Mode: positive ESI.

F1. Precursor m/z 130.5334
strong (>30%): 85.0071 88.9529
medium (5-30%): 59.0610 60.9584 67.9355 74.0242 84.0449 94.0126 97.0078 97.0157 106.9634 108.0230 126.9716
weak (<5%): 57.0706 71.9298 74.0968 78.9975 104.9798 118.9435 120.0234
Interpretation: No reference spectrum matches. No confident formula. RT 12.2 min.

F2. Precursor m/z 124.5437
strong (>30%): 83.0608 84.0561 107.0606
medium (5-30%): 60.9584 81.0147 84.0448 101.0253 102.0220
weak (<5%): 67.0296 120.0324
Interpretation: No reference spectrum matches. No confident formula. RT 12.2 min.

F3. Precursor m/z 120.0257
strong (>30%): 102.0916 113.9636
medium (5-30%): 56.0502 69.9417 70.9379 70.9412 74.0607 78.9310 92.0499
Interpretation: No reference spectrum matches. No confident formula. RT 12.2 min.

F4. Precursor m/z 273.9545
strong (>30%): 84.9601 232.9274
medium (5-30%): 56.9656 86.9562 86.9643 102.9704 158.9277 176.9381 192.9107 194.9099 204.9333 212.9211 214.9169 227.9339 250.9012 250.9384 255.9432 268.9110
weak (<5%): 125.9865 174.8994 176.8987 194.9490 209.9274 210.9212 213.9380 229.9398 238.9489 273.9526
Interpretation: Reads as inorganic or metal-containing ion. RT 12.2 min.

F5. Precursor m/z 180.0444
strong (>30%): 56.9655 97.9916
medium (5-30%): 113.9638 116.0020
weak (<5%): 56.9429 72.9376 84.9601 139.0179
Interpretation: Likely calcium adduct ion: CaC6H10N3O+. RT 12.2 min.

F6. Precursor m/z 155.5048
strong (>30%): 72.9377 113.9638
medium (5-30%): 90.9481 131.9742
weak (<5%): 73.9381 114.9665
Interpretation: Reads as inorganic or metal-containing ion. RT 12.2 min.

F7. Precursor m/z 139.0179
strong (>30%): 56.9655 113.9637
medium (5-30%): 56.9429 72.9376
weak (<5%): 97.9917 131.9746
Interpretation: Reads as inorganic or metal-containing ion. RT 12.2 min.

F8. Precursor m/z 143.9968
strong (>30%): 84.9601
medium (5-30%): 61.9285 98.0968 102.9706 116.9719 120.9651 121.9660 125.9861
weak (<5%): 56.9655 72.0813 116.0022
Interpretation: Reads as inorganic or metal-containing ion. RT 12.2 min.

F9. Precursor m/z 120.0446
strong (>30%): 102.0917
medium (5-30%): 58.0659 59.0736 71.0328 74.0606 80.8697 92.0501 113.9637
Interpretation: Tentative composition C7H6NO+. This spectrum alone may not be enough to confirm it. RT 12.2 min.

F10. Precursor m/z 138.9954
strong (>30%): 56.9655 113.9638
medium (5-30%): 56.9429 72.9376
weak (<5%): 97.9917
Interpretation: Reads as inorganic or metal-containing ion. RT 12.2 min.

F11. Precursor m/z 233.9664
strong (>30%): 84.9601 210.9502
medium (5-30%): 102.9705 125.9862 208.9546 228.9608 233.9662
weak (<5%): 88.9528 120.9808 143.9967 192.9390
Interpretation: Reads as inorganic or metal-containing ion. RT 12.2 min.

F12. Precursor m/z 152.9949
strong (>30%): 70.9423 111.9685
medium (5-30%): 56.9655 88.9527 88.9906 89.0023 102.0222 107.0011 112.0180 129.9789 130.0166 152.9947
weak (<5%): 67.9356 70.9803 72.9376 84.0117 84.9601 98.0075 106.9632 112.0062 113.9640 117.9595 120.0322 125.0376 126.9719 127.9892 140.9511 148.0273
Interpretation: Reads as inorganic or metal-containing ion. RT 12.2 min.

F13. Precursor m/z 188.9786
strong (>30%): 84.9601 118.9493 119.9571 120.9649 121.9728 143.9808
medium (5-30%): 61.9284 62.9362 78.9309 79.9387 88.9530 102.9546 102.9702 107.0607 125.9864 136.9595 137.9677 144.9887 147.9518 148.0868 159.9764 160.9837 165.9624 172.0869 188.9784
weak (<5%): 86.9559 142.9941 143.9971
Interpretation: Reads as inorganic or metal-containing ion. RT 12.1 min.

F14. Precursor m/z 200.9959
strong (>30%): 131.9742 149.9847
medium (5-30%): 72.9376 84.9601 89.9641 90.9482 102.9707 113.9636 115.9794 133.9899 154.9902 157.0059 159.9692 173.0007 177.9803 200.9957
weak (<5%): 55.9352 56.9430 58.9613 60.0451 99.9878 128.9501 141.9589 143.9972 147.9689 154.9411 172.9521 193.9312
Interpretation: Reads as inorganic or metal-containing ion. RT 12.2 min.

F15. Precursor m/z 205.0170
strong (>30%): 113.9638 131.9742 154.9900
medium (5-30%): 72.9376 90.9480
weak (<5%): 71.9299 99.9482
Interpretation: Reads as inorganic or metal-containing ion. RT 12.2 min.

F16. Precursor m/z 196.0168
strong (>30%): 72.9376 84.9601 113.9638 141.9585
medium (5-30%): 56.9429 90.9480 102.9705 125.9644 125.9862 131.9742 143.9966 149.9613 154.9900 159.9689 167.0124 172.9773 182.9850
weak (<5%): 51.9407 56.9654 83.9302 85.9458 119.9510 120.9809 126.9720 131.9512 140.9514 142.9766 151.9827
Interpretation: Reads as inorganic or metal-containing ion. RT 12.2 min.

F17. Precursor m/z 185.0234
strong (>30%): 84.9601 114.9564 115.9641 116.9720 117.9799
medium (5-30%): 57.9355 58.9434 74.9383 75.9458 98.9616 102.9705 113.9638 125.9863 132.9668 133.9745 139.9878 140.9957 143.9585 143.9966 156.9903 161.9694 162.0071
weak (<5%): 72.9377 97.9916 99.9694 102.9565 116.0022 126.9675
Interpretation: Reads as inorganic or metal-containing ion. RT 12.2 min.

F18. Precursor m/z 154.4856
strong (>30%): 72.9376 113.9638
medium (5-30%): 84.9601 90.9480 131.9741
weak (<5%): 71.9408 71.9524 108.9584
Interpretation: Reads as inorganic or metal-containing ion. RT 12.2 min.

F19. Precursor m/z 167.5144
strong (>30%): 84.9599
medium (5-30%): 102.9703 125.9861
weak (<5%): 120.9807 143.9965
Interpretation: Reads as inorganic or metal-containing ion. RT 12.3 min.

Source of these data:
Mass spectrometer: Q Exactive Plus
Preparation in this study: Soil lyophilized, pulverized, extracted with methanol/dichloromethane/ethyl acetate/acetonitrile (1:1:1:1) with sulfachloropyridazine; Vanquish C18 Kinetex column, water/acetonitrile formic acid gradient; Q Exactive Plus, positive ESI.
Setting: city: Oak Ridge
State: TN
Extract: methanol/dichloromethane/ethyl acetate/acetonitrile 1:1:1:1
Material: backyard soil
Method: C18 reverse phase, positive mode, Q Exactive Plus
Data set: Universtiy of Oklahoma USA soils 2019
